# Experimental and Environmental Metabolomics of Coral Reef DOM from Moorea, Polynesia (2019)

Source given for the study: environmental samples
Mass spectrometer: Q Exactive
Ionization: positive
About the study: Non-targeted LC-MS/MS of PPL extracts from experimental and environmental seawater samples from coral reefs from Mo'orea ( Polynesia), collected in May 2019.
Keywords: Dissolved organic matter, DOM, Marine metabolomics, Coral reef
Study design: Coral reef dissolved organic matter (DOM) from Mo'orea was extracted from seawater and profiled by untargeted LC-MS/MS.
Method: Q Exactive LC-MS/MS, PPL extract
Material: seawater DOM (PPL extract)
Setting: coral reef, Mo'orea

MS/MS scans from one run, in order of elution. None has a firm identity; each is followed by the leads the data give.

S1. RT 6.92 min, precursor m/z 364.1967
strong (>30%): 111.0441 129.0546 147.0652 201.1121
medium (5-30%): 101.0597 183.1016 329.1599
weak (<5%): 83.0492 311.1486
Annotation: Tentatively 6-[4-(5-carboxypentanoyloxy)butoxy]-6-oxohexanoic acid, O=C(O)CCCCC(=O)OCCCCOC(=O)CCCCC(=O)O or a related isomer (C16H26O8, [M+NH4]+). (p = 0.51).
Peak assignments: 329.1599 C16H25O7+ (H2O + NH3 lost) | 201.1121 C10H17O4+ (C6H13NO4 lost) | 183.1016 C10H15O3+ (C6H15NO5 lost) | 111.0441 C6H7O2+ | 101.0597 C5H9O2+
Candidates for C16H26O8 [M+NH4]+, with the chance of each: 6-[4-(5-carboxypentanoyloxy)butoxy]-6-oxohexanoic acid, O=C(O)CCCCC(=O)OCCCCOC(=O)CCCCC(=O)O, p=41% | 6-[3-(5-carboxypentanoyloxy)butoxy]-6-oxohexanoic acid, CC(CCOC(=O)CCCCC(=O)O)OC(=O)CCCCC(=O)O, p=15% | not listed, p=44%

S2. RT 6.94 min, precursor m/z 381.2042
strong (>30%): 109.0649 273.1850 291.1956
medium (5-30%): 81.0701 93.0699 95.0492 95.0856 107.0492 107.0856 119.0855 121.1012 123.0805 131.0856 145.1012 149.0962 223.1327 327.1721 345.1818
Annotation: Tentative composition C22H30NaO4+. Another ion of the same compound would help confirm this. (p = 0.85).
Peak assignments: 291.1956 C18H27O3+ (C4H3NaO lost) | 273.1850 C18H25O2+ (C4H5NaO2 lost) | 223.1327 C13H19O3+ (C9H11NaO lost) | 149.0962 C10H13O+ | 145.1012 C11H13+ | 131.0856 C10H11+ | 123.0805 C8H11O+ | 121.1012 C9H13+ | 119.0855 C9H11+ | 109.0649 C7H9O+ | 107.0856 C8H11+ | 107.0492 C7H7O+ | 95.0856 C7H11+ | 95.0492 C6H7O+ | 93.0699 C7H9+ | 81.0701 C6H9+

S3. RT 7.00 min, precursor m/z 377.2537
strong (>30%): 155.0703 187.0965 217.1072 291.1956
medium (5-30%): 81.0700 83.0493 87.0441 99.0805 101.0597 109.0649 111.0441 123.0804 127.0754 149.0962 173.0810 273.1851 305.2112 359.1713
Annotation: Tentative composition C19H37O7+. (p = 0.56).
Peak assignments: 305.2112 C19H29O3+ (H8O4 lost) | 291.1956 C18H27O3+ (CH10O4 lost) | 273.1851 C18H25O2+ (CH12O5 lost) | 217.1072 C10H17O5+ (C9H20O2 lost) | 187.0965 C9H15O4+ (C10H22O3 lost) | 173.0810 C8H13O4+ | 155.0703 C8H11O3+ | 149.0962 C10H13O+ | 127.0754 C7H11O2+ | 123.0804 C8H11O+ | 111.0441 C6H7O2+ | 109.0649 C7H9O+ | 101.0597 C5H9O2+ | 99.0805 C6H11O+ | 87.0441 C4H7O2+ | 83.0493 C5H7O+ | 81.0700 C6H9+

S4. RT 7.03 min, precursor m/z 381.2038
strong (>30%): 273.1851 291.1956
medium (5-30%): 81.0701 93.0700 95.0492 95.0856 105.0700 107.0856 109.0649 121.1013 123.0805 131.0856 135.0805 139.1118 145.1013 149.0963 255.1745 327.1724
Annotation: Tentative composition C22H30NaO4+. Another ion of the same compound would help confirm this. (p = 0.85).
Peak assignments: 291.1956 C18H27O3+ (C4H3NaO lost) | 273.1851 C18H25O2+ (C4H5NaO2 lost) | 255.1745 C18H23O+ (C4H7NaO3 lost) | 149.0963 C10H13O+ | 145.1013 C11H13+ | 139.1118 C9H15O+ | 135.0805 C9H11O+ | 131.0856 C10H11+ | 123.0805 C8H11O+ | 121.1013 C9H13+ | 109.0649 C7H9O+ | 107.0856 C8H11+ | 105.0700 C8H9+ | 95.0856 C7H11+ | 95.0492 C6H7O+ | 93.0700 C7H9+ | 81.0701 C6H9+

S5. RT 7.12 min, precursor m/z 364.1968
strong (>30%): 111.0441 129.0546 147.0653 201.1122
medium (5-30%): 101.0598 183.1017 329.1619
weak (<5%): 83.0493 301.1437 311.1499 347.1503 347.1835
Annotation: Tentatively 6-[4-(5-carboxypentanoyloxy)butoxy]-6-oxohexanoic acid, O=C(O)CCCCC(=O)OCCCCOC(=O)CCCCC(=O)O or a related isomer (C16H26O8, [M+NH4]+). (p = 0.51).
Peak assignments: 201.1122 C10H17O4+ (C6H13NO4 lost) | 183.1017 C10H15O3+ (C6H15NO5 lost) | 111.0441 C6H7O2+ | 101.0598 C5H9O2+ | 83.0493 C5H7O+
Candidates for C16H26O8 [M+NH4]+, with the chance of each: 6-[4-(5-carboxypentanoyloxy)butoxy]-6-oxohexanoic acid, O=C(O)CCCCC(=O)OCCCCOC(=O)CCCCC(=O)O, p=41% | 6-[3-(5-carboxypentanoyloxy)butoxy]-6-oxohexanoic acid, CC(CCOC(=O)CCCCC(=O)O)OC(=O)CCCCC(=O)O, p=15% | not listed, p=44%

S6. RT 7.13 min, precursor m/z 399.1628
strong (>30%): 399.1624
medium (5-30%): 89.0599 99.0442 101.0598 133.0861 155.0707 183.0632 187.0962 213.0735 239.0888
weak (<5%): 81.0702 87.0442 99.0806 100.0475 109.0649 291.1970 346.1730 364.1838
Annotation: Likely formula C17H28O9 ([M+Na]+, ion C17H28NaO9+). Another ion of the same compound would help confirm this. (p = 0.89).
Peak assignments: 399.1624 C17H28NaO9+ (precursor) | 239.0888 C10H16NaO5+ (C7H12O4 lost) | 213.0735 C8H14NaO5+ (C9H14O4 lost) | 187.0962 C9H15O4+ | 183.0632 C7H12NaO4+ | 155.0707 C8H11O3+ | 133.0861 C6H13O3+ | 109.0649 C7H9O+ | 101.0598 C5H9O2+ | 99.0806 C6H11O+ | 99.0442 C5H7O2+ | 89.0599 C4H9O2+ | 87.0442 C4H7O2+ | 81.0702 C6H9+

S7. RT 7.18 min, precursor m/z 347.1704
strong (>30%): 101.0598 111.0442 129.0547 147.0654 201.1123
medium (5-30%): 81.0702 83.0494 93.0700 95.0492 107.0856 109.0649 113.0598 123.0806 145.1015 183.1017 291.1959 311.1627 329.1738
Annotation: Likely formula C16H26O8 ([M+H]+, ion C16H27O8+). (p = 0.87).
Peak assignments: 201.1123 C10H17O4+ (C6H10O4 lost) | 183.1017 C10H15O3+ (C6H12O5 lost) | 145.1015 C11H13+ | 123.0806 C8H11O+ | 113.0598 C6H9O2+ | 111.0442 C6H7O2+ | 109.0649 C7H9O+ | 107.0856 C8H11+ | 101.0598 C5H9O2+ | 95.0492 C6H7O+ | 93.0700 C7H9+ | 83.0494 C5H7O+ | 81.0702 C6H9+
Candidates for C16H26O8 [M+H]+, with the chance of each: 6-[4-(5-carboxypentanoyloxy)butoxy]-6-oxohexanoic acid, O=C(O)CCCCC(=O)OCCCCOC(=O)CCCCC(=O)O, p=40% | 6-[3-(5-carboxypentanoyloxy)butoxy]-6-oxohexanoic acid, CC(CCOC(=O)CCCCC(=O)O)OC(=O)CCCCC(=O)O, p=15% | CC(COC(=O)CCCCC(=O)O)COC(=O)CCCCC(=O)O, p=5% | not listed, p=40%

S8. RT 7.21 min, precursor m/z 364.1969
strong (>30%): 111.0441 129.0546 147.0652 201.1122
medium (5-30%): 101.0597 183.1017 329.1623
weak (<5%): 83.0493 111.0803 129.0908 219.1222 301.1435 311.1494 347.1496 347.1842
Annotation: Tentatively 6-[4-(5-carboxypentanoyloxy)butoxy]-6-oxohexanoic acid, O=C(O)CCCCC(=O)OCCCCOC(=O)CCCCC(=O)O or a related isomer (C16H26O8, [M+NH4]+). (p = 0.51).
Peak assignments: 201.1122 C10H17O4+ (C6H13NO4 lost) | 183.1017 C10H15O3+ (C6H15NO5 lost) | 111.0441 C6H7O2+ | 101.0597 C5H9O2+ | 83.0493 C5H7O+
Candidates for C16H26O8 [M+NH4]+, with the chance of each: 6-[4-(5-carboxypentanoyloxy)butoxy]-6-oxohexanoic acid, O=C(O)CCCCC(=O)OCCCCOC(=O)CCCCC(=O)O, p=41% | 6-[3-(5-carboxypentanoyloxy)butoxy]-6-oxohexanoic acid, CC(CCOC(=O)CCCCC(=O)O)OC(=O)CCCCC(=O)O, p=15% | not listed, p=44%
